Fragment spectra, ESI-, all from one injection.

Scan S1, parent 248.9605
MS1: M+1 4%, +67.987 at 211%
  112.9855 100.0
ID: Reads as inorganic or metal-containing ion. RT = 884 s Energy setting: 30.

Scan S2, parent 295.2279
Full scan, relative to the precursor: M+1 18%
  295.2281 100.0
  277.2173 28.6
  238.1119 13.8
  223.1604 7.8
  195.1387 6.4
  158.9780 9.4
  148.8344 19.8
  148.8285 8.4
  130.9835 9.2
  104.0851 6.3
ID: Ion formula C18H31O3-; adduct and structure open. RT = 885 s Energy setting: 30.

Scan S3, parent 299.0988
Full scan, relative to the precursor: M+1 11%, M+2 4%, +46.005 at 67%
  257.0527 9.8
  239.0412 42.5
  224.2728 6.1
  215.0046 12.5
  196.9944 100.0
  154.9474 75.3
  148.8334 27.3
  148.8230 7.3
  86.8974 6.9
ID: Ranked ion formulas (unconfirmed): C14H20ClN2OS- (score 0.24, explains 71%). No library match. RT = 886 s Energy setting: 30.

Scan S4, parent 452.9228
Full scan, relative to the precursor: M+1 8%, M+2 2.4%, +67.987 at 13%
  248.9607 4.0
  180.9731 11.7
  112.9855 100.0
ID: Reads as salt cluster ion (C7H7O14Na6-). RT = 888 s Energy setting: 30.

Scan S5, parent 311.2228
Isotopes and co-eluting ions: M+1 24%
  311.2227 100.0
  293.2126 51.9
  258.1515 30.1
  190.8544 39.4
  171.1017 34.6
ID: C18H31O4-; most likely C18H32O4 as [M-H]-. No structure assigned. RT = 889 s Energy setting: 30.

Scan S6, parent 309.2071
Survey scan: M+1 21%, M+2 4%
  209.1552 59.8 "C13H21O2-"
  167.1077 68.6 "C10H15O2-"
  155.1073 63.2 "C9H15O2-"
  152.0843 100.0 "C9H12O2-•"
  104.9538 57.4
ID: Tentative composition C18H29O4-. RT = 889 s Energy setting: 30.

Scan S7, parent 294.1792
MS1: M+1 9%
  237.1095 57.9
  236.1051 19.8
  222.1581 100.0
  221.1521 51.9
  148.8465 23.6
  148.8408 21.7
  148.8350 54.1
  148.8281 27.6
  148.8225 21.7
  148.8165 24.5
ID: Ion formula C17H25O4-; adduct and structure open. What was isolated is the M+1 isotope of that ion. RT = 889 s Energy setting: 30.

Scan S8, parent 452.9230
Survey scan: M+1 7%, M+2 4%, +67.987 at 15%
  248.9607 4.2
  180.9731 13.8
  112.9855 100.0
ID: Reads as salt cluster ion (C7H7O14Na6-). RT = 892 s Energy setting: 30.

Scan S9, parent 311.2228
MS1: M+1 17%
  311.2224 73.5 "C18H31O4- precursor"
  293.2132 100.0 "C18H29O3- (H2O lost)"
  287.8586 43.9
  242.9353 31.1
  174.9116 29.2
  171.1025 51.9 "C9H15O3-"
  118.1155 30.7
ID: Tentatively the lipid FA 18:2;O2 (C18H32O4, [M-H]-). RT = 894 s Energy setting: 30.

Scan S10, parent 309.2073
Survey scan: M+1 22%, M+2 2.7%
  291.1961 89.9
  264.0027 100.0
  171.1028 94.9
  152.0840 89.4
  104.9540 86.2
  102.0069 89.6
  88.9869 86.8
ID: Tentative composition C18H29O4-. RT = 894 s Energy setting: 30.

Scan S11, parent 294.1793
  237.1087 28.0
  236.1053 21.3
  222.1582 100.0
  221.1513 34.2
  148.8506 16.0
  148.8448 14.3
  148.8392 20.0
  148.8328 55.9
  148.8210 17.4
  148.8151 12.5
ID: Ion formula C17H25O4-; adduct and structure open. What was isolated is the M+1 isotope of that ion. RT = 894 s Energy setting: 30.

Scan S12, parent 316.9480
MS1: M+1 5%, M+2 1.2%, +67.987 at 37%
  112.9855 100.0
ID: Reads as inorganic or metal-containing ion. RT = 894 s Energy setting: 30.

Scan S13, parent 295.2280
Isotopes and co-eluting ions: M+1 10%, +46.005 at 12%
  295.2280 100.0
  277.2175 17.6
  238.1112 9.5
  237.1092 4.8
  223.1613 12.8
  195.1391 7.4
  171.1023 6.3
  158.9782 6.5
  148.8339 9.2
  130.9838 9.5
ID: Ion formula C18H31O3-; adduct and structure open. RT = 895 s Energy setting: 30.

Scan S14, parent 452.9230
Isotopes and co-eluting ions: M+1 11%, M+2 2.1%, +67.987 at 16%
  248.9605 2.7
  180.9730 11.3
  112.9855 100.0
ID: Reads as inorganic or metal-containing ion. RT = 897 s Energy setting: 30.

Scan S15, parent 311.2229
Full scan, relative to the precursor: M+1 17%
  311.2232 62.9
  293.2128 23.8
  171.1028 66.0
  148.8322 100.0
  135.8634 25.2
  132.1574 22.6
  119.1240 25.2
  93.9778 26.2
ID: Ion formula C18H31O4-; adduct and structure open. RT = 898 s Energy setting: 30.

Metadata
Organism: Helicoverpa armigera
MS platform: Thermo Fusion Tribrid Orbitrap
Preparation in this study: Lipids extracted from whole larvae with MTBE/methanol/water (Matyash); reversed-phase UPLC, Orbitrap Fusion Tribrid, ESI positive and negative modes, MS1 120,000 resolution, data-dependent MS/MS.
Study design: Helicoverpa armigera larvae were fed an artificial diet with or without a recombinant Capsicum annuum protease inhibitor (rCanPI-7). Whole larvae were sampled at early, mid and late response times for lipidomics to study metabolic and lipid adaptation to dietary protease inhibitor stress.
Sample metadata: material: whole larvae; time: mid response (12-24 h); medium: artificial diet; treatment: artificial diet with rCanPI-7 protease inhibitor; method: negative mode
Dataset: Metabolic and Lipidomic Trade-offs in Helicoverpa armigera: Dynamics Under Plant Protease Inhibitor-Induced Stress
